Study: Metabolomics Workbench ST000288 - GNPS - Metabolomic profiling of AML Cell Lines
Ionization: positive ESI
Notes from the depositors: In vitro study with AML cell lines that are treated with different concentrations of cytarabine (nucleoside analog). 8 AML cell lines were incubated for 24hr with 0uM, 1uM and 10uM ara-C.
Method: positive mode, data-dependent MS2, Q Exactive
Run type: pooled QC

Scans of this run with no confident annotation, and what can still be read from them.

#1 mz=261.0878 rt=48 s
84.0447/29 <C4H6NO+ loss of C4H12NNaO3S>
87.0553/6 <C3H7N2O+ loss of C5H11NaO3S>
88.0394/19 <C3H6NO2+ loss of C5H12NNaO2S>
95.0604/14 <C5H7N2+ loss of C3H11NaO4S>
102.0551/5 <C4H8NO2+ loss of C4H10NNaO2S>
104.1072/36 <C5H14NO+ loss of C3H4NNaO3S>
105.1105/6
116.0343/11 <C4H6NO3+ loss of C4H12NNaOS>
129.0657/5 <C5H9N2O2+ loss of C3H9NaO2S>
130.0499/20 <C5H8NO3+ loss of C3H10NNaOS>
133.0609/34 <C4H9N2O3+ loss of C4H9NaOS>
147.0766/16 <C5H11N2O3+ loss of C3H7NaOS>
181.0601/13
185.0565/30
202.0822/6
226.0828/6
227.0660/23
261.0883/100 <C8H18N2NaO4S+ (precursor)>
Result: [M+Na]+ of C8H18N2O4S; best candidate, uncertain: 4-(2-Hydroxyethyl)-1-piperazineethanesulfonic acid, O=S(=O)(O)CCN1CCN(CCO)CC1. This ion alone may not settle the call.

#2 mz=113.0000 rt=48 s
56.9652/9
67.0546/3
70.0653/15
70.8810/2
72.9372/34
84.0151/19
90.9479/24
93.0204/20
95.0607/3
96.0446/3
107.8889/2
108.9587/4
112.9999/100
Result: Formula: undetermined. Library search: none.

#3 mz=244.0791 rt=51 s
57.0340/30 <C3H5O+ loss of C5H10NNaO5>
62.0604/35 <C2H8NO+ loss of C6H7NaO5>
82.0048/4
103.0392/100 <C4H7O3+ loss of C4H8NNaO3>
104.1074/10 <C5H14NO+ loss of C3HNaO5>
107.9669/4
142.0265/42
173.1967/6
226.0686/24 <C8H13NNaO5+ loss of H2O>
244.0789/88 <C8H15NNaO6+ (precursor)>
Result: Ion C8H15NNaO6+, likely [M+Na]+ of C8H15NO6; structure open. This ion alone may not settle the call.

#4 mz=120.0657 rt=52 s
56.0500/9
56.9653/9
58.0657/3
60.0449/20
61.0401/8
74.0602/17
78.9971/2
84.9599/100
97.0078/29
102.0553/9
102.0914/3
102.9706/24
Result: The ion is C4H10NO3+. May be an in-source fragment. Much of the strong signal is not assigned to this ion.

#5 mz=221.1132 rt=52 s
56.0498/7 <C3H6N+ loss of C5H11NO5>
74.0602/100 <C3H8NO+ loss of C5H9NO4>
75.0636/2
84.0445/3
90.9768/8
102.0551/3
104.1071/36 <C5H14NO+ loss of C3H3NO4>
120.0658/36 <C4H10NO3+ loss of C4H7NO2>
130.0502/6 <C5H8NO3+ loss of C3H9NO2>
138.0551/8 <C7H8NO2+ loss of CH9NO3>
159.0765/7 <C6H11N2O3+ loss of C2H6O2>
203.1023/7 <C8H15N2O4+ loss of H2O>
221.1127/2 <C8H17N2O5+ (precursor)>
Result: Tentatively threonyl-threonine, CC(O)C(N)C(=O)NC(C(=O)O)C(C)O or a related isomer (C8H16N2O5, [M+H]+). Likely class: Carboxylic acids and derivatives.
Structure candidates for C8H16N2O5 [M+H]+, most likely first: threonyl-threonine, CC(O)C(N)C(=O)NC(C(=O)O)C(C)O, p=64%; CC(O)C(N)C(=O)OC(C)C(N)C(=O)O, p=3%; something else, p=33%

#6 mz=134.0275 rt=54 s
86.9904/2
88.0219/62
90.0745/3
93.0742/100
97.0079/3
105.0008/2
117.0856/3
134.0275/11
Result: The ion is C4H8NO2S+. Much of the strong signal is not assigned to this ion.

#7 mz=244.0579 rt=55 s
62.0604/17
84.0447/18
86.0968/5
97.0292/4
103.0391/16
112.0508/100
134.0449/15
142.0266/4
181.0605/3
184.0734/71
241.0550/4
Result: Mass differences fit C2H8NO4P to 103.0391. Formula: undetermined. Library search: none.

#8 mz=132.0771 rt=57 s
60.0561/4
72.9374/16
84.9600/5
87.0558/4 <C3H7N2O+ loss of CH3NO>
90.0553/100 <C3H8NO2+ loss of CH2N2>
90.9036/3
90.9480/8
113.9643/6
122.0195/5
132.0772/55 <C4H10N3O2+ (precursor)>
Result: [M+H]+ of C4H9N3O2, probably Creatine, CN(CC(=O)O)C(=N)N. Likely class: Carboxylic acids and derivatives.
Structure candidates for C4H9N3O2 [M+H]+, most likely first: Creatine, CN(CC(=O)O)C(=N)N, p=84%; something else, p=16%

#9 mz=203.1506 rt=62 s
58.0656/4 <C3H8N+ loss of C5H11N3O2>
70.0654/3
72.0810/4 <C4H10N+ loss of C4H9N3O2>
84.0810/6 <C5H10N+ loss of C3H9N3O2>
88.0871/4
112.1123/69 <C7H14N+ loss of CH5N3O2>
113.1156/2
116.0708/5 <C5H10NO2+ loss of C3H9N3>
129.1389/100 <C7H17N2+ loss of CH2N2O2>
130.1424/4
158.1289/3
203.1506/10 <C8H19N4O2+ (precursor)>
Result: Tentatively Symmetric dimethylarginine, CN=C(NC)NCCCC(N)C(=O)O or a related isomer (C8H18N4O2, [M+H]+). Likely class: Carboxylic acids and derivatives.
Structure candidates for C8H18N4O2 [M+H]+, most likely first: Symmetric dimethylarginine, CN=C(NC)NCCCC(N)C(=O)O, p=50%; C[N+](C)=C(N)NCCCC(N)C(=O)[O-], p=4%; something else, p=46%

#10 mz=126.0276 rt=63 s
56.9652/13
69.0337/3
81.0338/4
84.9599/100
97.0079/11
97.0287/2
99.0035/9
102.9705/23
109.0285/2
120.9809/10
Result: Likely inorganic or metal-containing ion.

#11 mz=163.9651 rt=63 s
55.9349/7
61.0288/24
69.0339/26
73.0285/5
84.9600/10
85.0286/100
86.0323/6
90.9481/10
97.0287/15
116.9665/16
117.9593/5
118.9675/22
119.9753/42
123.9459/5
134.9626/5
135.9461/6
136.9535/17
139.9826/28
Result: Mass differences fit HCN to 136.9535, CO2 to 119.9753. Formula: undetermined. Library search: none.

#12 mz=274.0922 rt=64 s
60.0448/10 <C2H6NO+>
80.9182/5
99.9521/5
108.8571/6
121.0285/100 <C7H5O2+ loss of C4H11NO5>
140.0334/5
150.0549/9 <C8H8NO2+ loss of C3H8O5>
151.0389/12 <C8H7O3+ loss of C3H9NO4>
167.0344/38 <C8H7O4+ loss of C3H9NO3>
178.0502/7 <C9H8NO3+ loss of C2H8O4>
179.0338/9 <C9H7O4+ loss of C2H9NO3>
196.0616/6 <C9H10NO4+ loss of C2H6O3>
197.0447/37 <C9H9O5+ loss of C2H7NO2>
215.0516/8
222.7944/6
228.9133/6
Result: The ion is C11H16NO7+. Likely class: Organooxygen compounds. A better scan would help confirm this.

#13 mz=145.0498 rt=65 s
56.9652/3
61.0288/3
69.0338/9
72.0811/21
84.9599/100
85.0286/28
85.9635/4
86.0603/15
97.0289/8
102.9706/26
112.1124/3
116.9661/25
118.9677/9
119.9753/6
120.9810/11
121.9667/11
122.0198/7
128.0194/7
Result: Best ion formula, uncertain: C6H9O4+. Much of the strong signal is not assigned to this ion.

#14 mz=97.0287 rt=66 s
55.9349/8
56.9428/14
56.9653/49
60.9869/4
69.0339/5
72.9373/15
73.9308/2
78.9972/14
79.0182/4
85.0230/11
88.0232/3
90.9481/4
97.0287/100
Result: Best ion formula, uncertain: C5H5O2+. May be an in-source fragment.

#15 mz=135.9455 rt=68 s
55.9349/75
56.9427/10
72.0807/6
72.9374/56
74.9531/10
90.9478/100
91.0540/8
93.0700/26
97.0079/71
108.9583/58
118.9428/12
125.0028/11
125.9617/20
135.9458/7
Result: Likely inorganic or metal-containing ion.

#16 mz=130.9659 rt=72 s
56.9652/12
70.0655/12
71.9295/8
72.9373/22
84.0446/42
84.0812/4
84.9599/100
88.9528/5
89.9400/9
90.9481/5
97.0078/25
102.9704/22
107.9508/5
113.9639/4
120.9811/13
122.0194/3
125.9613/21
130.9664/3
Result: Likely inorganic or metal-containing ion.

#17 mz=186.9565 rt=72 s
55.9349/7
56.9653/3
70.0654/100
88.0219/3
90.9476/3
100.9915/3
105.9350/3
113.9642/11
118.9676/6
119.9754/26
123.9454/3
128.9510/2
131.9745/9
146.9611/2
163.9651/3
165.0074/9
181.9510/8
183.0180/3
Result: Likely inorganic or metal-containing ion. A better scan would help confirm this.

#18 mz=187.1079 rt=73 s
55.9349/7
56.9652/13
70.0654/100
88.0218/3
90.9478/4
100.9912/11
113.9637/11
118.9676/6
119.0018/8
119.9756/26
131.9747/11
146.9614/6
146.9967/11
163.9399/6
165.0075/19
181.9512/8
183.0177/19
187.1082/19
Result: Ion C8H15N2O3+, likely [M+H]+ of C8H14N2O3; structure open. Much of the strong signal is not assigned to this ion.

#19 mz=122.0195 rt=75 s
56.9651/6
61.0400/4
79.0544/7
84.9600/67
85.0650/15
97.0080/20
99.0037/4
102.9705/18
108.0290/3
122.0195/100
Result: Formula: undetermined. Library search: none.

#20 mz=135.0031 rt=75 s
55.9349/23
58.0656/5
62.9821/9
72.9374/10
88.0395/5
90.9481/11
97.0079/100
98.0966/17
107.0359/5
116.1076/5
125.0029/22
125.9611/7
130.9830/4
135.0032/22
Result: Formula: undetermined. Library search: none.

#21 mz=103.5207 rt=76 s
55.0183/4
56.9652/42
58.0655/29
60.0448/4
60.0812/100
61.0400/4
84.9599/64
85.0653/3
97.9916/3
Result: Formula: undetermined. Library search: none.

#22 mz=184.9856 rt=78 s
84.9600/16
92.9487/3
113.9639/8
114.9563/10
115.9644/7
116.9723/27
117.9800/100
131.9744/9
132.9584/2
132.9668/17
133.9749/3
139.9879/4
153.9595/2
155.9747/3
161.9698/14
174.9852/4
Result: Likely inorganic or metal-containing ion.

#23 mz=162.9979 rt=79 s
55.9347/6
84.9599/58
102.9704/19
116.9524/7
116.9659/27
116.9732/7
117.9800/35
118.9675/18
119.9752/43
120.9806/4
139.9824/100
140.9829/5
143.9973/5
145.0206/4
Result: Likely inorganic or metal-containing ion.

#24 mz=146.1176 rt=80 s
59.0199/3
60.0812/24 <C3H10N+ loss of C4H6O2>
72.0810/100 <C4H10N+ loss of C3H6O2>
75.0920/7
84.0809/5 <C5H10N+ loss of C2H6O2>
84.9604/4
87.0443/57 <C4H7O2+ loss of C3H9N>
87.9565/3
105.0037/3
112.1123/22
118.0355/4
118.9677/18
119.9754/14
122.0629/3
123.9651/5
128.0196/12
129.1392/16
146.1180/76 <C7H16NO2+ (precursor)>
Result: Best ion formula, uncertain: C7H16NO2+. This spectrum alone may not be enough to confirm it.

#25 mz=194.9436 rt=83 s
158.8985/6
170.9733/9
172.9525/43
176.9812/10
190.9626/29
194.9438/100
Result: Likely inorganic or metal-containing ion.
